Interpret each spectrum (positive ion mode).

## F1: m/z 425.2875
m/z: 171.0635 i: 13 label: C6H12NaO4+
m/z: 173.0787 i: 6 label: C6H14NaO4+
m/z: 215.0890 i: 63 label: C8H16NaO5+
m/z: 216.0922 i: 7
m/z: 217.1040 i: 10 label: C8H18NaO5+
m/z: 365.2656 i: 2
m/z: 425.2874 i: 100 label: C22H42NaO6+ (precursor)
-> Likely formula C22H42O6 ([M+Na]+, ion C22H42NaO6+). RT 5.9 min.

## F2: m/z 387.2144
m/z: 83.0852 i: 3
m/z: 89.0604 i: 100 label: C4H9O2+
m/z: 90.0643 i: 5
m/z: 98.9846 i: 17 label: H4O4P+
m/z: 101.0967 i: 19 label: C6H13O+ (piece *CCOCCCC)
m/z: 124.9996 i: 16 label: C2H6O4P+
m/z: 145.1224 i: 48 label: C8H17O2+ (piece *CCOCCOCCCC)
m/z: 146.1261 i: 3
m/z: 169.0268 i: 4 label: C4H10O5P+
m/z: 187.0364 i: 21 label: C4H12O6P+
m/z: 243.0986 i: 22 label: C8H20O6P+ (piece *OP(=O)(O)OCCOCCOCCCC)
m/z: 387.2138 i: 2 label: C16H36O8P+ (precursor)
-> [M+H]+ of C16H35O8P, probably bis[2-(2-butoxyethoxy)ethyl] hydrogen phosphate, CCCCOCCOCCOP(=O)(O)OCCOCCOCCCC. RT 4.4 min.
Ranked candidates for C16H35O8P [M+H]+: bis[2-(2-butoxyethoxy)ethyl] hydrogen phosphate, CCCCOCCOCCOP(=O)(O)OCCOCCOCCCC (0.70) | something else (0.30)

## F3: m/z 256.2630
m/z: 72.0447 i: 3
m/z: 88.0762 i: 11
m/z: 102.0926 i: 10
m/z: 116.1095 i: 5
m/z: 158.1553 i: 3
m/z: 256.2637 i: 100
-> Likely formula C16H33NO ([M+H]+, ion C16H34NO+). RT 7.8 min.

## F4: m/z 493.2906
m/z: 120.9652 i: 7
m/z: 153.0890 i: 4
m/z: 171.0999 i: 16 label: C7H16NaO3+
m/z: 172.1028 i: 5
m/z: 227.2012 i: 3
m/z: 233.0562 i: 3
m/z: 251.0656 i: 100 label: C7H17NaO6P+
m/z: 252.0675 i: 8
m/z: 363.1903 i: 17 label: C15H33NaO6P+
m/z: 364.1976 i: 4
m/z: 381.1667 i: 14
m/z: 493.2906 i: 25 label: C22H47NaO8P+ (precursor)
-> Likely formula C22H47O8P ([M+Na]+, ion C22H47NaO8P+). RT 7.0 min.

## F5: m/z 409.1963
m/z: 89.0604 i: 2
m/z: 146.9818 i: 18 label: C2H5NaO4P+
m/z: 185.1148 i: 100 label: C8H18NaO3+
m/z: 186.1183 i: 9
m/z: 191.0078 i: 13 label: C4H9NaO5P+
m/z: 247.0701 i: 18 label: C8H17NaO5P+
m/z: 265.0809 i: 78 label: C8H19NaO6P+
m/z: 266.0842 i: 8
m/z: 291.0973 i: 3
m/z: 321.1435 i: 10 label: C12H27NaO6P+ (loss of C4H8O2)
m/z: 409.1957 i: 82 label: C16H35NaO8P+ (precursor)
-> Tentatively bis[2-(2-butoxyethoxy)ethyl] hydrogen phosphate, CCCCOCCOCCOP(=O)(O)OCCOCCOCCCC (C16H35O8P, [M+Na]+). RT 4.4 min.
Ranked candidates for C16H35O8P [M+Na]+: bis[2-(2-butoxyethoxy)ethyl] hydrogen phosphate, CCCCOCCOCCOP(=O)(O)OCCOCCOCCCC (0.69) | something else (0.31)

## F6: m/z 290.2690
m/z: 88.0759 i: 26 label: C4H10NO+
m/z: 118.0862 i: 11 label: C5H12NO2+
m/z: 122.0830 i: 3
m/z: 242.2477 i: 100 label: C15H32NO+ (loss of CH4O2)
m/z: 243.2504 i: 17
m/z: 272.2561 i: 3
m/z: 288.2886 i: 5
m/z: 290.2682 i: 33 label: C16H36NO3+ (precursor)
-> Tentative composition C16H36NO3+. RT 5.3 min.
Ranked candidates for C16H36NO3 [M]+: dodecyl-hydroxy-bis(2-hydroxyethyl)azanium, CCCCCCCCCCCC[N+](O)(CCO)CCO (0.43) | something else (0.57)

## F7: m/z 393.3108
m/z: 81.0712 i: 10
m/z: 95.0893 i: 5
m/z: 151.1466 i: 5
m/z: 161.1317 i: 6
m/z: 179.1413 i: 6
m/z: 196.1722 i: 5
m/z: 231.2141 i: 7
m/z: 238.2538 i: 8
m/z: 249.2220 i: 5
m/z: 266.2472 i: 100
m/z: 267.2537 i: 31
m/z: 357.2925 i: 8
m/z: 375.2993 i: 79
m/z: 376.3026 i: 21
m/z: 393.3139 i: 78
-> Losses from the precursor: H2O to 375.2993. Formula: undetermined. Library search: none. RT 5.2 min.

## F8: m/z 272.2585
m/z: 70.0667 i: 4
m/z: 86.0615 i: 7
m/z: 88.0763 i: 4 label: C4H10NO+
m/z: 100.0770 i: 16
m/z: 106.0866 i: 5 label: C4H12NO2+
m/z: 118.0888 i: 4
m/z: 212.2371 i: 4
m/z: 254.2478 i: 100 label: C16H32NO+ (loss of H2O)
m/z: 255.2515 i: 8
m/z: 256.2595 i: 6
m/z: 272.2571 i: 9 label: C16H34NO2+ (precursor)
-> Likely formula C16H33NO2 ([M+H]+, ion C16H34NO2+). RT 5.4 min.
Ranked candidates for C16H33NO2 [M+H]+: CCCCCCCCCCCCN1CCOC(O)C1 (in silico) (0.11) | something else (0.89)

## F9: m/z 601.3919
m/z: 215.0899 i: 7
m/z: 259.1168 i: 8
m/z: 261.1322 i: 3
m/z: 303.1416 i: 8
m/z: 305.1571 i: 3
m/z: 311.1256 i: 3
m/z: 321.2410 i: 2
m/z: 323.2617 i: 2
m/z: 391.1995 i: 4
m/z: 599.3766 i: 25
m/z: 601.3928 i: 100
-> Formula: undetermined. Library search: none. RT 6.0 min.

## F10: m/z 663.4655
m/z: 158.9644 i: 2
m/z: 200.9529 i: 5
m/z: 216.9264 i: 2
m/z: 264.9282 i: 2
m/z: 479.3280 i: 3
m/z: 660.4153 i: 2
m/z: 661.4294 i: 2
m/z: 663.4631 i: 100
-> Tentative composition C33H68NaO11+. Another ion of the same compound would help confirm this. RT 7.7 min.

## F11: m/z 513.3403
m/z: 171.0625 i: 4 label: C6H12NaO4+
m/z: 173.0784 i: 2 label: C6H14NaO4+
m/z: 215.0892 i: 11 label: C8H16NaO5+
m/z: 216.0959 i: 1
m/z: 217.1053 i: 4 label: C8H18NaO5+
m/z: 259.1142 i: 7 label: C10H20NaO6+
m/z: 260.1179 i: 1
m/z: 261.1308 i: 2 label: C10H22NaO6+
m/z: 303.1407 i: 27 label: C12H24NaO7+
m/z: 304.1459 i: 5
m/z: 305.1570 i: 3 label: C12H26NaO7+
m/z: 311.1318 i: 1
m/z: 321.2452 i: 1
m/z: 363.2531 i: 1
m/z: 365.2667 i: 2 label: C20H38NaO4+
m/z: 366.2672 i: 1
m/z: 409.2955 i: 1
m/z: 453.3124 i: 1
m/z: 511.3290 i: 3
m/z: 513.3401 i: 100 label: C26H50NaO8+ (precursor)
-> Likely formula C26H50O8 ([M+Na]+, ion C26H50NaO8+). RT 5.9 min.

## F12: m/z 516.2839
m/z: 133.0859 i: 3 label: C6H13O3+
m/z: 144.0784 i: 2
m/z: 177.1122 i: 4 label: C8H17O4+
m/z: 513.2786 i: 2
m/z: 514.2762 i: 2
m/z: 516.2829 i: 100
-> [M+NH4]+ of C22H42O10S; a weak lead is CCCCCCCCCCCCOCCOCCOCCOC(=O)CC(C(=O)O)S(=O)(=O)O or something close to it. This scan alone may not settle the call. RT 4.0 min.
Ranked candidates for C22H42O10S [M+NH4]+: CCCCCCCCCCCCOCCOCCOCCOC(=O)CC(C(=O)O)S(=O)(=O)O (0.63) | something else (0.37)

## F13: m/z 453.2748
m/z: 89.0626 i: 2
m/z: 95.0852 i: 1
m/z: 133.0868 i: 1
m/z: 161.0666 i: 1
m/z: 177.1132 i: 1
m/z: 196.0834 i: 1
m/z: 207.0537 i: 1
m/z: 227.2012 i: 22 label: C14H27O2+
m/z: 228.2027 i: 4
m/z: 233.0721 i: 1
m/z: 277.0920 i: 1
m/z: 450.2682 i: 1
m/z: 450.7670 i: 1
m/z: 451.3010 i: 1
m/z: 453.2740 i: 100 label: C27H37N2O4+ (precursor)
-> Tentatively Repaglinide, CCOc1cc(CC(=O)NC(CC(C)C)c2ccccc2N2CCCCC2)ccc1C(=O)O (C27H36N2O4, [M+H]+). This scan alone may not settle the call. RT 6.9 min.
Ranked candidates for C27H36N2O4 [M+H]+: Repaglinide, CCOc1cc(CC(=O)NC(CC(C)C)c2ccccc2N2CCCCC2)ccc1C(=O)O (0.56) | something else (0.44)

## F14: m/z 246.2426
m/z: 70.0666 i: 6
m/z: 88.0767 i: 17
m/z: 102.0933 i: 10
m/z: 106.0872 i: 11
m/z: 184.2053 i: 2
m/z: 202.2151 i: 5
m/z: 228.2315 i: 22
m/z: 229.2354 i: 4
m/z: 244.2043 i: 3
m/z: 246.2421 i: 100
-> Ion formula C14H32NO2+; adduct and structure open. This scan alone may not settle the call. RT 4.6 min.

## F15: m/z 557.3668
m/z: 171.0630 i: 3 label: C6H12NaO4+
m/z: 173.0750 i: 2
m/z: 215.0891 i: 8 label: C8H16NaO5+
m/z: 216.0914 i: 1
m/z: 217.1019 i: 4
m/z: 259.1147 i: 15 label: C10H20NaO6+
m/z: 261.1309 i: 3 label: C10H22NaO6+
m/z: 262.1335 i: 1
m/z: 303.1418 i: 8 label: C12H24NaO7+
m/z: 304.1432 i: 1
m/z: 305.1583 i: 1 label: C14H25O7+
m/z: 323.2621 i: 1
m/z: 347.1678 i: 11 label: C14H28NaO8+
m/z: 348.1711 i: 2
m/z: 349.1807 i: 2
m/z: 365.2677 i: 2
m/z: 409.2921 i: 2 label: C22H42NaO5+
m/z: 453.3180 i: 1 label: C24H46NaO6+
m/z: 555.3492 i: 13
m/z: 557.3663 i: 100 label: C28H54NaO9+ (precursor)
-> Tentative composition C28H54NaO9+. RT 6.0 min.

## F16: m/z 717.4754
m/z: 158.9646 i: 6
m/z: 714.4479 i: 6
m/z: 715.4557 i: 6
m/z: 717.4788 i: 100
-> Tentative composition C44H66N2O4P+. This scan alone may not settle the call. RT 6.8 min.

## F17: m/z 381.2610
m/z: 171.0626 i: 39 label: C6H12NaO4+
m/z: 172.0669 i: 2
m/z: 173.0780 i: 9 label: C6H14NaO4+
m/z: 381.2614 i: 100 label: C20H38NaO5+ (precursor)
-> Tentative composition C20H38NaO5+. RT 5.9 min.

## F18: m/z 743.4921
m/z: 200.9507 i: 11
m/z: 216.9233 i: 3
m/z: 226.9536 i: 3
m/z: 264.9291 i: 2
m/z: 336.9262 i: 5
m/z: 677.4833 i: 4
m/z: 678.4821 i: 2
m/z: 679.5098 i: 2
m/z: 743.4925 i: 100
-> Tentative composition C38H72NaO12+. Another ion of the same compound would help confirm this. RT 7.9 min.

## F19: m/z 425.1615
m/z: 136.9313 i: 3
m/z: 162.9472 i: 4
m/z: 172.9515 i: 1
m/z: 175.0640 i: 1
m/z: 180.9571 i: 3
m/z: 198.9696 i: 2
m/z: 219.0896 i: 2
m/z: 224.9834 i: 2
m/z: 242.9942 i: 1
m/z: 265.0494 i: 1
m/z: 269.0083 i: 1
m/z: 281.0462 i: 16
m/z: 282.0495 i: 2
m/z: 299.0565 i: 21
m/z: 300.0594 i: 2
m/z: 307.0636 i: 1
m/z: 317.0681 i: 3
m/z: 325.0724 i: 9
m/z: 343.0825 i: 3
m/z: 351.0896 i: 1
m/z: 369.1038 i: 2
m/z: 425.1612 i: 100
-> Reads as metal adduct ion. RT 4.5 min.

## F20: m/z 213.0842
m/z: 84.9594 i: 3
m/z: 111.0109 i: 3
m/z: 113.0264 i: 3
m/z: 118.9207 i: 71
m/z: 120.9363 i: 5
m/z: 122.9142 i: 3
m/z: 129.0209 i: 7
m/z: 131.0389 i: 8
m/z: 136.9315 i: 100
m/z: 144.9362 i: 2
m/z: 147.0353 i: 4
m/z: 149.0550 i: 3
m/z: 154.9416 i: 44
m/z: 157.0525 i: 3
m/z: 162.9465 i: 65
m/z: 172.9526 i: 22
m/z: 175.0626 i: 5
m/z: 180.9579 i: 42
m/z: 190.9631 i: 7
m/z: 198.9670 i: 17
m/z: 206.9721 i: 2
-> Reads as inorganic or metal-containing ion. RT 4.5 min.

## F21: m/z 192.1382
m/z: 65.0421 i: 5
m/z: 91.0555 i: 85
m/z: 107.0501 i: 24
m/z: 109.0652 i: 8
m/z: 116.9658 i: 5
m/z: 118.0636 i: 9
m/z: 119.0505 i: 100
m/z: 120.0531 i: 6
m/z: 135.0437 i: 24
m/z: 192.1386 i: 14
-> Ion formula C12H18NO+; adduct and structure open. This scan alone may not settle the call. RT 4.8 min.

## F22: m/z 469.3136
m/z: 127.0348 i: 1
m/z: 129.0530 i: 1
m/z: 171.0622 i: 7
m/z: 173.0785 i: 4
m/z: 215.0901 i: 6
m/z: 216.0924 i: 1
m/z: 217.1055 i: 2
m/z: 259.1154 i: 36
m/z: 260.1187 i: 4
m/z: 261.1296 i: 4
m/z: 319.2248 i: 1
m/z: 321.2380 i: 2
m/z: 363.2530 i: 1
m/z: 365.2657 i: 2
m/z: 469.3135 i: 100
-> Tentative formulas, best first: C24H46NaO7+ 0.42. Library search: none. RT 5.9 min.

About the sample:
Source given for the study: Marine Sediment
Mass spectrometer: impact
Material: marine reef sediment
Method: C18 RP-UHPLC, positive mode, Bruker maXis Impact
Extract: 50% methanol
Dataset: SEED Sediment Samples Dec 2018
